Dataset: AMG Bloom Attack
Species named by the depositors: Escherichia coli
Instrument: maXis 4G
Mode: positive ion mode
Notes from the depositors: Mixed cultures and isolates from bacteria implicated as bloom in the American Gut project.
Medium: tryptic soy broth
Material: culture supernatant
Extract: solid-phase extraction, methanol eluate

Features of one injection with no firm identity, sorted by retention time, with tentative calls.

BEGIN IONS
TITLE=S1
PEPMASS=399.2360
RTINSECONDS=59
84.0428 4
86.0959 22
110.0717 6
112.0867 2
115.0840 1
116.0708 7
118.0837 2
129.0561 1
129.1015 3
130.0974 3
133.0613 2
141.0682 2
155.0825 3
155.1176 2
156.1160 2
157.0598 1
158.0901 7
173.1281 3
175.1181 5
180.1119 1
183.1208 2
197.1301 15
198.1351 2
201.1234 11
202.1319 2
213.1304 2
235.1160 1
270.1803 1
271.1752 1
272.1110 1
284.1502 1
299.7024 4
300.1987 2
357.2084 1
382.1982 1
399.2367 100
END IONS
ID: [M+H]+ of C17H30N6O5; probably Pyroglutamylisoleucylarginine, CCC(C)C(NC(=O)C1CCC(=O)N1)C(=O)NC(CCCN=C(N)N)C(=O)O or a near isomer. Likely class: Polypeptides. Confidence 0.76.
Annotated peaks: 86.0959 C5H12N+; 110.0717 C5H8N3+; 112.0867 C5H10N3+; 116.0708 C5H10NO2+; 129.1015 C6H13N2O+; 130.0974 C5H12N3O+; 133.0613 C4H9N2O3+; 141.0682 C11H9+; 155.0825 C7H11N2O2+; 155.1176 C8H15N2O+; 157.0598 C6H9N2O3+; 173.1281 C8H17N2O2+; 175.1181 C6H15N4O2+; 180.1119 C9H14N3O+; 201.1234 C9H17N2O3+; 202.1319 C12H16N3+; 270.1803 C13H24N3O3+; 271.1752 C12H23N4O3+; 399.2367 C17H31N6O5+ (precursor)
Possible structures for C17H30N6O5 [M+H]+ (probability): 13% CC(C)CC(NC(=O)C1CCC(=O)N1)C(=O)NC(CCCN=C(N)N)C(=O)O; 8% Pyroglutamylisoleucylarginine, CCC(C)C(NC(=O)C1CCC(=O)N1)C(=O)NC(CCCN=C(N)N)C(=O)O; 79% other

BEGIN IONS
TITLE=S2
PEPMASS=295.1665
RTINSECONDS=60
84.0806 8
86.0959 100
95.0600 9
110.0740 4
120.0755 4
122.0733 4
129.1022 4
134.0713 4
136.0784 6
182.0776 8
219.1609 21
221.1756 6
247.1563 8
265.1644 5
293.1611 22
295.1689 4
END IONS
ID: [M+H]+ of C15H22N2O4; a weak lead is H-Leu-Tyr-OH, CC(C)CC(N)C(=O)NC(Cc1ccc(O)cc1)C(=O)O or something close to it. Confidence 0.58.
Annotated peaks: 84.0806 C5H10N+; 86.0959 C5H12N+; 95.0600 C5H7N2+; 129.1022 C6H13N2O+
Possible structures for C15H22N2O4 [M+H]+ (probability): 30% Ile-Tyr, CCC(C)C(N)C(=O)NC(Cc1ccc(O)cc1)C(=O)O; 30% H-Leu-Tyr-OH, CC(C)CC(N)C(=O)NC(Cc1ccc(O)cc1)C(=O)O; 40% other

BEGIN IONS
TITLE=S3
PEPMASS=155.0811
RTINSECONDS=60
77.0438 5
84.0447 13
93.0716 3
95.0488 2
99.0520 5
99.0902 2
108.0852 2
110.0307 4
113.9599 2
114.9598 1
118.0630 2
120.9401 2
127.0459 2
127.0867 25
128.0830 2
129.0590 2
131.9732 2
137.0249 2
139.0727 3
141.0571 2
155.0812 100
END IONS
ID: Likely formula C7H10N2O2 ([M+H]+, ion C7H11N2O2+). Confidence 0.78.
Annotated peaks: 84.0447 C4H6NO+ (C3H5NO lost); 95.0488 C6H7O+ (CH4N2O lost); 99.0902 C5H11N2+ (C2O2 lost); 127.0867 C6H11N2O+ (CO lost); 155.0812 C7H11N2O2+ (precursor)

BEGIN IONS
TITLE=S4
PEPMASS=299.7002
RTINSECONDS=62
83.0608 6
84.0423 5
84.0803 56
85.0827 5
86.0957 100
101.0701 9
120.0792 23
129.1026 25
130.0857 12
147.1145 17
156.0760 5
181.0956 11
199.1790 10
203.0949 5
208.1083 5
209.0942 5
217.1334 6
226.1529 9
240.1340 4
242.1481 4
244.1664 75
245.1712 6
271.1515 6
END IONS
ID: By mass alone: 86.0957 C5H12N+, 84.0803 C5H10N+, 83.0608 C4H7N2+. Possible markers: 86.0957 (leucine or isoleucine immonium), 84.0803 (lysine or pipecolate immonium). Formula: undetermined. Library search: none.

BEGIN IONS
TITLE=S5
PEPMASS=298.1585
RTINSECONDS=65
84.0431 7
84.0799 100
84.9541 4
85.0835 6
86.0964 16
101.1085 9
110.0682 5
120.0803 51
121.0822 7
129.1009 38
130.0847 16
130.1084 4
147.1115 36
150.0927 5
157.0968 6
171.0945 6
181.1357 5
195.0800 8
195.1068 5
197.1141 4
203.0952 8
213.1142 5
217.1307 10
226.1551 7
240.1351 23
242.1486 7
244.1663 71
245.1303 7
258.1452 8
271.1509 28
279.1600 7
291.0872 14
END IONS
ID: By mass alone: 147.1115 C6H15N2O2+, 101.1085 C5H13N2+, 86.0964 C5H12N+, 84.0799 C5H10N+. Possible markers: 86.0964 (leucine or isoleucine immonium), 84.0799 (lysine or pipecolate immonium). Formula: undetermined. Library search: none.

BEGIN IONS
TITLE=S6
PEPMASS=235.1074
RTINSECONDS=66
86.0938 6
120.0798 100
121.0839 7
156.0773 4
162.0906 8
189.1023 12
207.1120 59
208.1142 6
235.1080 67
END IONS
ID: [M+H]+ of C12H14N2O3; a weak lead is CYCLO(-PHE-SER), O=C1NC(Cc2ccccc2)C(=O)NC1CO or something close to it. Likely class: Carboxylic acids and derivatives. Confidence 0.59.
Annotated peaks: 120.0798 C8H10N+; 162.0906 C10H12NO+ (C2H3NO2 lost); 189.1023 C11H13N2O+ (CH2O2 lost); 207.1120 C11H15N2O2+ (CO lost); 235.1080 C12H15N2O3+ (precursor)
Possible structures (probability): 59% CYCLO(-PHE-SER), O=C1NC(Cc2ccccc2)C(=O)NC1CO as [M+H]+; 6% Ser-phe, NC(CO)C(=O)NC(Cc1ccccc1)C(=O)O as [M+H-H2O]+; 35% other

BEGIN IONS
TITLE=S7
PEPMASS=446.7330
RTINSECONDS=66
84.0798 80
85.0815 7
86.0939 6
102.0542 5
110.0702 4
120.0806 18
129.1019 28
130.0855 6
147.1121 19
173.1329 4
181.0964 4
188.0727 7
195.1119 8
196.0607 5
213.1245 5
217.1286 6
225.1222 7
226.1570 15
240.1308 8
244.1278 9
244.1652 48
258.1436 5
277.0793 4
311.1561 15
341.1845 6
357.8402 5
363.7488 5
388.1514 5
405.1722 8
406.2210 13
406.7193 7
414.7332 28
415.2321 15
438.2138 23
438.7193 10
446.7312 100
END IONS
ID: By mass alone: 102.0542 C4H8NO2+, 84.0798 C5H10N+. Possible markers: 84.0798 (lysine or pipecolate immonium). Formula: undetermined. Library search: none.

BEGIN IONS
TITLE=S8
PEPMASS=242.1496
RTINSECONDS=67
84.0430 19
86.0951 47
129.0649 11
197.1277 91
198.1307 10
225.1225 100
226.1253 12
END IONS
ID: [M+H]+ of C11H19N3O3; a weak lead is CC(C)CC1NC(=O)C(CCC(N)=O)NC1=O or something close to it. Confidence 0.63.
Annotated peaks: 84.0430 C4H6NO+; 86.0951 C5H12N+; 129.0649 C5H9N2O2+; 197.1277 C10H17N2O2+ (CH3NO lost); 225.1225 C11H17N2O3+ (NH3 lost)
Possible structures for C11H19N3O3 [M+H]+ (probability): 63% CC(C)CC1NC(=O)C(CCC(N)=O)NC1=O; 3% 3-(5-butan-2-yl-3,6-dioxopiperazin-2-yl)propanamide, CCC(C)C1NC(=O)C(CCC(N)=O)NC1=O (in silico); 34% other

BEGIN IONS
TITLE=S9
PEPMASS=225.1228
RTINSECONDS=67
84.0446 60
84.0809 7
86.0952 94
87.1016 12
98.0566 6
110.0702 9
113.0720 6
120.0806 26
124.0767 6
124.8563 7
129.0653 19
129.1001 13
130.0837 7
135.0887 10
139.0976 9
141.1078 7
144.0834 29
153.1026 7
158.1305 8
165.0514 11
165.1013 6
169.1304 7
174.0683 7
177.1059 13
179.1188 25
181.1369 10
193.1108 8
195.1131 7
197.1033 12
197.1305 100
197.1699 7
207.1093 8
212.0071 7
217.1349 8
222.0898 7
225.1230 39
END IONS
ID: Ion formula C11H17N2O3+; adduct and structure open. A better scan would help confirm this. Confidence 0.96.
Annotated peaks: 84.0446 C4H6NO+; 84.0809 C5H10N+; 86.0952 C5H12N+; 113.0720 C5H9N2O+; 120.0806 C8H10N+; 124.0767 C7H10NO+; 129.0653 C5H9N2O2+ (C6H8O lost); 153.1026 C8H13N2O+ (C3H4O2 lost); 165.1013 C9H13N2O+ (C2H4O2 lost); 179.1188 C10H15N2O+ (CH2O2 lost); 195.1131 C10H15N2O2+ (CH2O lost); 225.1230 C11H17N2O3+ (precursor)
Possible structures for C11H18N2O4 [M+H-H2O]+ (probability): 15% Pyroglutamylleucine, CC(C)CC(NC(=O)C1CCC(=O)N1)C(=O)O; 5% CC(C)CC1NC(=O)C(CCC(=O)O)NC1=O; 4% 3-(5-butan-2-yl-3,6-dioxopiperazin-2-yl)propanoic acid, CCC(C)C1NC(=O)C(CCC(=O)O)NC1=O; 76% other

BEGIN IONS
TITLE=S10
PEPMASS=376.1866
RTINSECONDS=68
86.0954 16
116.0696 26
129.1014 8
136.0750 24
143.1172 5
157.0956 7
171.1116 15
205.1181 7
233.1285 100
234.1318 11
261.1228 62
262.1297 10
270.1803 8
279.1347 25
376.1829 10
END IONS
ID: [M+H]+ of C19H25N3O5; probably Pro-Tyr-Pro, O=C(NC(Cc1ccc(O)cc1)C(=O)N1CCCC1C(=O)O)C1CCCN1 or a near isomer. Confidence 0.72.
Annotated peaks: 86.0954 C5H12N+; 116.0696 C5H10NO2+; 129.1014 C6H13N2O+; 136.0750 C8H10NO+; 143.1172 C7H15N2O+; 157.0956 C7H13N2O2+; 171.1116 C8H15N2O2+; 205.1181 C8H17N2O4+; 233.1285 C13H17N2O2+; 261.1228 C14H17N2O3+; 279.1347 C14H19N2O4+ (C5H7NO lost); 376.1829 C19H26N3O5+ (precursor)
Possible structures for C19H25N3O5 [M+H]+ (probability): 72% Pro-Tyr-Pro, O=C(NC(Cc1ccc(O)cc1)C(=O)N1CCCC1C(=O)O)C1CCCN1; 28% other

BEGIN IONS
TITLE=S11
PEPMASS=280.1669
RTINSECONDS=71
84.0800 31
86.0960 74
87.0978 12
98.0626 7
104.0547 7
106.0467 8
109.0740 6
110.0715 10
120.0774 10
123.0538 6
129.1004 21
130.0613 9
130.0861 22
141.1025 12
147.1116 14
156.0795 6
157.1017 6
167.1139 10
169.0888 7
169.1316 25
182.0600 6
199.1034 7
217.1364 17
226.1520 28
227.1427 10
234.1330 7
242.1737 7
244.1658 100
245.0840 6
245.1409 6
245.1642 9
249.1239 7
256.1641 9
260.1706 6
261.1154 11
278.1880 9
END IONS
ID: By mass alone: 86.0960 C5H12N+, 84.0800 C5H10N+. Possible markers: 86.0960 (leucine or isoleucine immonium), 84.0800 (lysine or pipecolate immonium). Tentative formulas, best first: C14H22N3O3+ (71% of fragment height). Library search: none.

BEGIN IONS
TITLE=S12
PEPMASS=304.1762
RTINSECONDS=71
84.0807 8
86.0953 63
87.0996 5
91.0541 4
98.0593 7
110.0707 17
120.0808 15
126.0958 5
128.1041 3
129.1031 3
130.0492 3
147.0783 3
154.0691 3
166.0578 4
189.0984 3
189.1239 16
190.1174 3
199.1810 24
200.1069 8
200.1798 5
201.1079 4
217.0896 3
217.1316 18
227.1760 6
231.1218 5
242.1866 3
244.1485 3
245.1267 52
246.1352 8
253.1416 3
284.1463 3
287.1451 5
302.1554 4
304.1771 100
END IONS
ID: Likely formula C15H21N5O2 ([M+H]+, ion C15H22N5O2+). Confidence 0.75.
Annotated peaks: 84.0807 C5H10N+; 86.0953 C5H12N+; 91.0541 C7H7+; 98.0593 C5H8NO+; 110.0707 C5H8N3+; 120.0808 C8H10N+; 129.1031 C6H13N2O+; 200.1069 C13H14NO+; 231.1218 C12H15N4O+ (C3H7NO lost); 245.1267 C14H17N2O2+ (CH5N3 lost); 246.1352 C12H16N5O+ (C3H6O lost); 304.1771 C15H22N5O2+ (precursor)
Possible structures for C15H21N5O2 [M+H]+ (probability): 41% N=C(N)NCCCC1NC(=O)C(Cc2ccccc2)NC1=O; 59% other

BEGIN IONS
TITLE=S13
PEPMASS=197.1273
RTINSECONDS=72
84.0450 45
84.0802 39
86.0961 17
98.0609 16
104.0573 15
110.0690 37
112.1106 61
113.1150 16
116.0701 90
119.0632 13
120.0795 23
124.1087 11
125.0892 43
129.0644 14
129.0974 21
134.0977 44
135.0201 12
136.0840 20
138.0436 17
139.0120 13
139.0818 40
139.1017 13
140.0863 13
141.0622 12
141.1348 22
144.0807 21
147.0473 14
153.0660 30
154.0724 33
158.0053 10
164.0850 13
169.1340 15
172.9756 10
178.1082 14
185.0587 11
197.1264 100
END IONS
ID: Best ion formula, uncertain: C10H17N2O2+. A better scan would help confirm this. Confidence 0.84.
Annotated peaks: 84.0450 C4H6NO+; 84.0802 C5H10N+; 86.0961 C5H12N+; 98.0609 C5H8NO+ (C5H9NO lost); 112.1106 C7H14N+ (C3H3NO2 lost); 116.0701 C5H10NO2+ (C5H7N lost); 120.0795 C8H10N+ (C2H7NO2 lost); 129.0644 C5H9N2O2+ (C5H8 lost); 134.0977 C9H12N+ (CH5NO2 lost); 144.0807 C10H10N+ (2 H2O + NH3 lost); 153.0660 C7H9N2O2+ (C3H8 lost); 169.1340 C9H17N2O+ (CO lost); 197.1264 C10H17N2O2+ (precursor)

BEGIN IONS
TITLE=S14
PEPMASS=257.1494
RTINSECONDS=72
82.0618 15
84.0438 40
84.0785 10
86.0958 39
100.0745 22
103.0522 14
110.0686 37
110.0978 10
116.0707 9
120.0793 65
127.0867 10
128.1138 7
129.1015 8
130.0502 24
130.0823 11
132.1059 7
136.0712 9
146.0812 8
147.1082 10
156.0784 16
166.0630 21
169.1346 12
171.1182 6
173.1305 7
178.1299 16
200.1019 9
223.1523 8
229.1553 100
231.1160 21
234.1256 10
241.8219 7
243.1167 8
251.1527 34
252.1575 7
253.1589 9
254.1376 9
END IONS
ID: Best ion formula, uncertain: C12H21N2O4+. Confidence 0.85.
Annotated peaks: 84.0438 C4H6NO+; 86.0958 C5H12N+; 100.0745 C5H10NO+; 110.0978 C7H12N+; 116.0707 C5H10NO2+; 120.0793 C8H10N+; 127.0867 C6H11N2O+; 129.1015 C6H13N2O+; 130.0502 C5H8NO3+; 146.0812 C6H12NO3+; 169.1346 C9H17N2O+ (C3H4O3 lost); 229.1553 C11H21N2O3+ (CO lost)

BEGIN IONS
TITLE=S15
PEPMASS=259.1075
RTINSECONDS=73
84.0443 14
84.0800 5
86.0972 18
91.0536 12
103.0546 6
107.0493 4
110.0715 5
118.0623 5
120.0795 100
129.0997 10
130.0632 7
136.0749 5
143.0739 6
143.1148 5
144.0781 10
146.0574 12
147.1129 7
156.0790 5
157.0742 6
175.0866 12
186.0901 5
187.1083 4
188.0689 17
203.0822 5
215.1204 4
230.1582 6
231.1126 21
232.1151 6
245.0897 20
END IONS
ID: Best ion formula, uncertain: C14H15N2O3+. Confidence 0.64.
Annotated peaks: 84.0443 C4H6NO+; 84.0800 C5H10N+; 91.0536 C7H7+; 103.0546 C8H7+; 107.0493 C7H7O+; 120.0795 C8H10N+; 130.0632 C9H8N+; 136.0749 C8H10NO+; 156.0790 C11H10N+; 157.0742 C10H9N2+; 175.0866 C10H11N2O+ (C4H4O2 lost); 186.0901 C12H12NO+ (C2H3NO2 lost); 188.0689 C11H10NO2+ (C3H5NO lost); 203.0822 C11H11N2O2+ (C3H4O lost); 231.1126 C13H15N2O2+ (CO lost); 245.0897 C13H13N2O3+ (CH2 lost)

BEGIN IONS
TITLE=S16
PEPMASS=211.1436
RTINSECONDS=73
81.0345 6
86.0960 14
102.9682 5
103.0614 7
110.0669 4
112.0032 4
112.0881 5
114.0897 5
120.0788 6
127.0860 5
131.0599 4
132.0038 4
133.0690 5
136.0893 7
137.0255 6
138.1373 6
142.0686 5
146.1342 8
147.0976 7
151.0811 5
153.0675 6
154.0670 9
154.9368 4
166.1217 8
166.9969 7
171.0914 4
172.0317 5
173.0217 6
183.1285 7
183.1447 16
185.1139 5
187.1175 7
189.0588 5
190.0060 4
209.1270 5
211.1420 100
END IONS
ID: Ion formula C11H19N2O2+; adduct and structure open. A better scan would help confirm this.
